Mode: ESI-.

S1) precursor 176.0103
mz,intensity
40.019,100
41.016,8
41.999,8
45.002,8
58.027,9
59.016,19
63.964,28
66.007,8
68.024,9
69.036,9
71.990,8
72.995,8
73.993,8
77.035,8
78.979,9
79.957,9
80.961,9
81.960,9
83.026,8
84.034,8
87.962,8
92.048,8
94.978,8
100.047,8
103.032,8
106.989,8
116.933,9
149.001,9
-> Low-mass fragments fit 83.026 C3H3N2O-, 72.995 C2HO3-, 40.019 C2H2N-. Formula: undetermined. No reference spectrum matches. RT 116 s.

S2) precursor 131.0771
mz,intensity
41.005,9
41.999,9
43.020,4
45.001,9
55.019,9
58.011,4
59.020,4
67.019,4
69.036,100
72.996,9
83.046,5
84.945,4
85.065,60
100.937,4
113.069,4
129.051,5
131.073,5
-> Formula: undetermined. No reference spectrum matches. RT 123 s.

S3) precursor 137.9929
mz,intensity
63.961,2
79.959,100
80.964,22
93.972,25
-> Likely inorganic or metal-containing ion. RT 123 s.

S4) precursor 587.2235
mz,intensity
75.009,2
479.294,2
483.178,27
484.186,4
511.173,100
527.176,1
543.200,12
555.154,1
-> Candidate ion formulas, none certain: C29H35N2O11- (score 0.16, explains 90%). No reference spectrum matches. RT 117 s.

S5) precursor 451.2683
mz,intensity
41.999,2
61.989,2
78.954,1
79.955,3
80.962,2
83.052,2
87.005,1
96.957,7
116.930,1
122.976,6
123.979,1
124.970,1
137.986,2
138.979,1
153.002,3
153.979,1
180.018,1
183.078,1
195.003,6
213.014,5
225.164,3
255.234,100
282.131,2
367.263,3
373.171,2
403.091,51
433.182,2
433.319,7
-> Best ion formula, uncertain: C25H39O7-. RT 117 s.
Peaks: 255.234 = C16H31O2-

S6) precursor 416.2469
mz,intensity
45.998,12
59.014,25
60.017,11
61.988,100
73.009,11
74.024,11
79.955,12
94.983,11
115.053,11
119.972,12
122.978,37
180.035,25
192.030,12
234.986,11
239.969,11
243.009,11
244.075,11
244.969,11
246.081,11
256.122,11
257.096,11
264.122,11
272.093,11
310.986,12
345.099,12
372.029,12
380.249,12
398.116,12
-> Low-mass fragments fit 74.024 C2H4NO2-, 59.014 C2H3O2-. Candidate ion formulas, none certain: C21H38NO5S- (score 0.20, explains 45%). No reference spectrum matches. RT 120 s.

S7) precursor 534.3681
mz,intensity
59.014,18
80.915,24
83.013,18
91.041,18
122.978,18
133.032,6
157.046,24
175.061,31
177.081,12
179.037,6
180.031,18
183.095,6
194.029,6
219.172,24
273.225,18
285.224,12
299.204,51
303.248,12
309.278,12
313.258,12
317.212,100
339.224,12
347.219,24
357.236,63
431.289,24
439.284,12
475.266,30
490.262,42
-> Low-mass fragments fit 91.041 C3H7O3-, 59.014 C2H3O2-. Formula: undetermined. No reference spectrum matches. RT 117 s.

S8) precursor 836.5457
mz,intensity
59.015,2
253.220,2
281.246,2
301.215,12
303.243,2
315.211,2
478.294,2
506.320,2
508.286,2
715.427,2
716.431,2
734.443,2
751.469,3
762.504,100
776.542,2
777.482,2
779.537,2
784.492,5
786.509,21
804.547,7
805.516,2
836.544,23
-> Best ion formula, uncertain: C46H79NO10P-. RT 122 s.

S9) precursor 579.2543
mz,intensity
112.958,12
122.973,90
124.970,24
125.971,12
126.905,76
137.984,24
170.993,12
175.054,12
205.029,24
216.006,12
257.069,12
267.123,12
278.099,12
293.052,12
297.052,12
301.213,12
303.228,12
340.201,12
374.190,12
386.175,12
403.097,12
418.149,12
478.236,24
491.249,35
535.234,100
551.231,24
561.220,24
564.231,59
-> Neutral losses: C2H4 to 551.231. Formula: undetermined. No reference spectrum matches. RT 116 s.

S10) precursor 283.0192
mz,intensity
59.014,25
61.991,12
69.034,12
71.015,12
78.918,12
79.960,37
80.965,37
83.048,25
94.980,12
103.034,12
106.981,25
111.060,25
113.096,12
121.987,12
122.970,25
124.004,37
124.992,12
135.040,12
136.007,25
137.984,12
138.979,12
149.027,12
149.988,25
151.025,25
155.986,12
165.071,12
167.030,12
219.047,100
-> Low-mass fragments fit 71.015 C3H3O2-, 59.014 C2H3O2-. Formula: undetermined. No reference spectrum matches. The spectrum may be mixed. RT 117 s.

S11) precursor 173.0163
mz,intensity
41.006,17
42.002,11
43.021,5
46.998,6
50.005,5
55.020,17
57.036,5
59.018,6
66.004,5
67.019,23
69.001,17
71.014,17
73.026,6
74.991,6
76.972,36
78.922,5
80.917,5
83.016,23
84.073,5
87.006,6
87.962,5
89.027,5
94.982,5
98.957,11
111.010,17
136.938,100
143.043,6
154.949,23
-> Low-mass fragments fit 111.010 C5H3O3-. Formula: undetermined. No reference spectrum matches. RT 120 s.

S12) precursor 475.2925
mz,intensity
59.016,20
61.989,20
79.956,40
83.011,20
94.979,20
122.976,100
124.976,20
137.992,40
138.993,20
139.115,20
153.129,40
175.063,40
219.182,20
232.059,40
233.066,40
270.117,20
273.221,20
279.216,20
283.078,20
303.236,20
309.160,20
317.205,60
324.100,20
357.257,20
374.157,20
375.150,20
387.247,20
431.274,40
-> Low-mass fragments fit 139.115 C9H15O-, 59.016 C2H3O2-. Formula: undetermined. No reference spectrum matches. RT 118 s.

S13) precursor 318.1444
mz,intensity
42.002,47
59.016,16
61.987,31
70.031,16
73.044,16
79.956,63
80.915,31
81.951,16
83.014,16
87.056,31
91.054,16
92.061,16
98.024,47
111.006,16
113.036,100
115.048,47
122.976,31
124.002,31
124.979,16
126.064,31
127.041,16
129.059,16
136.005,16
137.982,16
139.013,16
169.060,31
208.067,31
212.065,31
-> Low-mass fragments fit 87.056 C3H7N2O-, 70.031 C3H4NO-, 59.016 C2H3O2-. Formula: undetermined. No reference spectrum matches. RT 120 s.

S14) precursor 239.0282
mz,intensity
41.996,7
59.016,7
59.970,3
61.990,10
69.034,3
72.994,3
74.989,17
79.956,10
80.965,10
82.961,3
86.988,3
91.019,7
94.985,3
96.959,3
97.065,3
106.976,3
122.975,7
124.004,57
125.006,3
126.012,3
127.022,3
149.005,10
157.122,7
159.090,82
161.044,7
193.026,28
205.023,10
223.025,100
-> Neutral losses: CH2O2 to 193.026. Low-mass fragments fit 59.016 C2H3O2-. Formula: undetermined. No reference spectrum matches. RT 117 s.

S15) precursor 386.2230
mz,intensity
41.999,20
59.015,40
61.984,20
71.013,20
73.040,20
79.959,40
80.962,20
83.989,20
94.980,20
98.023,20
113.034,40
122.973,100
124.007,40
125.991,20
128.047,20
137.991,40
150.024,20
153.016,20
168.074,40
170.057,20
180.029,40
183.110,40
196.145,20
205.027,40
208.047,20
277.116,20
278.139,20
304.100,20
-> Low-mass fragments fit 170.057 C6H8N3O3-, 73.040 C2H5N2O-, 71.013 C3H3O2-, 59.015 C2H3O2-. Formula: undetermined. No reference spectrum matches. RT 119 s.

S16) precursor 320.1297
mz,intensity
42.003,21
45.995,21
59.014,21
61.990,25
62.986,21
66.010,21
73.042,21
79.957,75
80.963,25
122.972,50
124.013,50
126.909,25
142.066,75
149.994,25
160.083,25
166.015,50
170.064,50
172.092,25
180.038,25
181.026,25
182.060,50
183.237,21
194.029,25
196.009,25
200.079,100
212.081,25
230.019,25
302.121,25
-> Neutral losses: H2O to 302.121. Low-mass fragments fit 73.042 C2H5N2O-, 59.014 C2H3O2-. Formula: undetermined. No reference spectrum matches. RT 121 s.

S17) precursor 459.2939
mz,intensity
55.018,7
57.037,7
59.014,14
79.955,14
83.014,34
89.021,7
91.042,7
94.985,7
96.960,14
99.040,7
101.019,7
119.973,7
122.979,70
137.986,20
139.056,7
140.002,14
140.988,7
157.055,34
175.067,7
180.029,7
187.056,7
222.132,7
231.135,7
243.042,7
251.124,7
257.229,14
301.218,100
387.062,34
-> Low-mass fragments fit 59.014 C2H3O2-, 57.037 C3H5O-, 55.018 C3H3O-. Formula: undetermined. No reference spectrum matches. RT 120 s.

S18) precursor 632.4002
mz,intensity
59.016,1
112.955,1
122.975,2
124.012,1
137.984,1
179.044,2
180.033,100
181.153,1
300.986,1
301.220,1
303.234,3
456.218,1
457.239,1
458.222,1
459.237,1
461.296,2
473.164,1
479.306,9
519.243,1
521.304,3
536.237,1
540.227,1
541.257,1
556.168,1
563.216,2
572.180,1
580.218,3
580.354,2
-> Formula: undetermined. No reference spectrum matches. RT 120 s.

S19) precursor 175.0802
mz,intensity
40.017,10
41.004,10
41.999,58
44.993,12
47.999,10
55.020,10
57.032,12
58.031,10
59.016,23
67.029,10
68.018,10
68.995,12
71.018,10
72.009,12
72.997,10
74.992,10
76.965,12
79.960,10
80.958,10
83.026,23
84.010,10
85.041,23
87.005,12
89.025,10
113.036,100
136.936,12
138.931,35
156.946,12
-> Low-mass fragments fit 59.016 C2H3O2-, 55.020 C3H3O-, 41.004 C2HO-. Formula: undetermined. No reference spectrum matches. RT 119 s.

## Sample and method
Organism: Haliotis discus hannai
MS platform: ABI Sciex 5600 TripleTOF
Treatment: 31 °C acute heat for 3 hours
Acclimation: 30 °C for 62 days
Material: hepatopancreas
Method: negative ion mode, HILIC
Run details: chromatography: HILIC; Acquity UPLC BEH Amide (100 x 2.1mm, 1.7µm); heat exposure: group H exposure to 31°C for 3hours
Title: Metabolomics Adaptation of Juvenile Pacific Abalone Haliotis discus hannai to Heat Stress
